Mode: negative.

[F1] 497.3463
strong (>30%): 125.0965 [C8H13O-] 253.2159 [C16H29O2-] 261.1328 [C12H21O6-] 497.3466 [C28H49O7- (precursor)]
medium (5-30%): 76.0840 102.9767 166.8455 181.0015 187.0965 [C9H15O4-] 214.9695 250.8043
Interpretation: Tentative composition C28H49O7-. The spectrum may be mixed. tR 140 s. CE 35.

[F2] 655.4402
strong (>30%): 655.4377 [C36H63O10- (precursor)]
medium (5-30%): 111.0807 [C7H11O-] 115.1329 125.0967 [C8H13O-] 173.0811 [C8H13O4-] 187.0966 [C9H15O4-] 216.7591 254.7189 255.2316 [C16H31O2-] 277.1796 [C17H25O3-] 367.7292 417.2113 [C20H33O9-] 480.2961 560.6429
Interpretation: Tentative composition C36H63O10-. tR 141 s. CE 35.

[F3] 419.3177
strong (>30%): 89.0238 [C3H5O3-] 357.2817 [C24H37O2-]
medium (5-30%): 89.9169 112.8520 148.9556 310.2572 375.2726
Interpretation: Tentative composition C26H43O4-. This ion alone may not settle the call. tR 140 s. CE 35.

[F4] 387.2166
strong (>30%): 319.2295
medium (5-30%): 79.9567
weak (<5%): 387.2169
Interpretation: Tentative composition C23H31O5-. tR 126 s. CE 35.

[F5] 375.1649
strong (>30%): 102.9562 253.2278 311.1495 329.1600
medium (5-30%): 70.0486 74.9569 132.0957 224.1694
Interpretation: Tentative composition C17H27O9-. A better scan would help confirm this. Some main peaks are unassigned, so the spectrum may be mixed. The spectrum may be mixed. tR 134 s. CE 35.

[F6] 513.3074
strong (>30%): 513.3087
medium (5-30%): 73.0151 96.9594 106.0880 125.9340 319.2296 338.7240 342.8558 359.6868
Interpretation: Tentative composition C23H47NO9P-. The selected precursor is its M+1 isotope peak. tR 124 s. CE 35.

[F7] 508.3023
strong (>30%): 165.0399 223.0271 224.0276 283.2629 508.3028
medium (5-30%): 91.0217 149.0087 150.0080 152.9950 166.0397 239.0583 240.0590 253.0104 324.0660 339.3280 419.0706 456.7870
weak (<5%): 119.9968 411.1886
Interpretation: Tentative composition C24H47NO8P-. The spectrum may be mixed. tR 141 s. CE 35.

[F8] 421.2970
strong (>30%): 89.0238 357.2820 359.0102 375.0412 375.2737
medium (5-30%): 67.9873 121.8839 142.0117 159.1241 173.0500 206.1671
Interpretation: Neutral losses: CH2O2 + H2O to 357.2820. No confident formula. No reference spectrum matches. The spectrum may be mixed. tR 129 s. CE 35.

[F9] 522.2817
strong (>30%): 152.9950 [C3H6O5P-] 435.2493 [C21H40O7P-] 522.2816 [C24H45NO9P- (precursor)]
medium (5-30%): 82.0574 88.9133 112.9847 168.0537 272.9828 383.0719 471.6717 476.9012 488.3201
Interpretation: Likely the lipid LPS 18:1 (C24H46NO9P, [M-H]-). tR 129 s. CE 35.

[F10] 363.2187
strong (>30%): 255.2316 [C16H31O2-] 363.2191 [C18H35O5S- (precursor)]
medium (5-30%): 65.9703 72.8805 133.8933 175.8205 295.2254 [C18H31O3-] 305.2133 [C16H33O3S-]
Interpretation: Tentative composition C18H35O5S-. tR 125 s. CE 35.
Chance of each structure for C18H36O5S [M-H]-: 2-hexadecanoyloxyethanesulfonic acid, CCCCCCCCCCCCCCCC(=O)OCCS(=O)(=O)O, p=0.11; 1-hydroxyethylsulfonyl hexadecanoate, CCCCCCCCCCCCCCCC(=O)OS(=O)(=O)C(C)O, p=0.04; other, p=0.85

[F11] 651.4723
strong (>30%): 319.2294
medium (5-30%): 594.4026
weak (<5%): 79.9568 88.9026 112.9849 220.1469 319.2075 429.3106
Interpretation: Tentatively the lipid SM 27:0;O2 (C32H67N2O6P, [M+HCOO]-). A better scan would help confirm this. The spectrum may be mixed. tR 131 s. CE 35.

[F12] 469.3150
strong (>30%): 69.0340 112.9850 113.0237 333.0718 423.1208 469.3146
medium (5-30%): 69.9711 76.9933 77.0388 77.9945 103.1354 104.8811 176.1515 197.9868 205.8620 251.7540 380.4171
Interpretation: Ion formula C26H45O7-; adduct and structure open. A better scan would help confirm this. Some main peaks are unassigned, so the spectrum may be mixed. tR 143 s. CE 35.

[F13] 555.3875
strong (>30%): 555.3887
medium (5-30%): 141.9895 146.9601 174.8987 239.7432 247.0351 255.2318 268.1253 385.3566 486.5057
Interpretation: Ion formula C31H55O8-; adduct and structure open. A better scan would help confirm this. tR 137 s. CE 35.

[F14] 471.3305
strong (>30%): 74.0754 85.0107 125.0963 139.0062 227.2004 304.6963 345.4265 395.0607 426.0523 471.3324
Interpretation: Ion formula C26H47O7-; adduct and structure open. A better scan would help confirm this. tR 138 s. CE 35.

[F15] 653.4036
strong (>30%): 653.4033 [C39H57O8- (precursor)]
medium (5-30%): 257.1534 [C17H21O2-] 277.1795 [C17H25O3-]
weak (<5%): 102.8767 122.9295 123.8848 123.9218 126.9871 [CH3O7-] 195.1035 [C11H15O3-] 275.1647 [C17H23O3-] 448.8716 582.4183
Interpretation: Ion C39H57O8-, likely [M-H]- of C39H58O8; structure open. tR 142 s. CE 35.
Chance of each structure for C39H58O8 [M-H]-: CC(C)(C)c1cc(C=CC(=O)OCC(CO)(CO)COC(=O)CCc2cc(C(C)(C)C)c(O)c(C(C)(C)C)c2)cc(C(C)(C)C)c1O (in silico), p=0.21; other, p=0.79

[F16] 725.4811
strong (>30%): 319.2301 [C17H32FO4-] 725.4862 [C38H68F3O9- (precursor)]
medium (5-30%): 331.2530 361.1412 467.2673 [C22H40FO9-] 501.5078 [C32H66FO2-] 656.2346
Interpretation: Tentative composition C38H68F3O9-. This ion alone may not settle the call. tR 131 s. CE 35.

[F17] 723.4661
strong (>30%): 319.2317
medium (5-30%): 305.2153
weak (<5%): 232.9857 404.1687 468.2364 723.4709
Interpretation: Tentative composition C38H66F3O9-. This ion alone may not settle the call. The spectrum may be mixed. tR 125 s. CE 35.

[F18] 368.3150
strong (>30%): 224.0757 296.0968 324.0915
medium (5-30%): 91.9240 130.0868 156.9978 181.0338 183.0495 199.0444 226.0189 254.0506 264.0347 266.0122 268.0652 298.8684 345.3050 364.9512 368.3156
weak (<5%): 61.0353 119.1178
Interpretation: Ion formula C22H42NO3-; adduct and structure open. A better scan would help confirm this. Some main peaks are unassigned, so the spectrum may be mixed. The spectrum may be mixed. tR 140 s. CE 35.

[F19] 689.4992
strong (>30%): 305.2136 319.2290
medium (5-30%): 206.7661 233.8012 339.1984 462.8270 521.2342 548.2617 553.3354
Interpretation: Tentative formulas, best first: C41H69O8- 0.28. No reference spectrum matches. tR 121 s. CE 35.

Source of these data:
Sample origin: Homo sapiens
MS platform: Obitrap ID-X Tribrid
Study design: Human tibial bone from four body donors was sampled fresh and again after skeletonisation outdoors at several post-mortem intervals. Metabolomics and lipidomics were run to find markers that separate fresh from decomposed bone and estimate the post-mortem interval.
Decomposition stage: Fresh
Clinical group: deceased body donor
Time: 2-10 days (fresh, pre-placement)
Material: tibial bone
Method: HILIC, negative ESI, metabolomics
Project: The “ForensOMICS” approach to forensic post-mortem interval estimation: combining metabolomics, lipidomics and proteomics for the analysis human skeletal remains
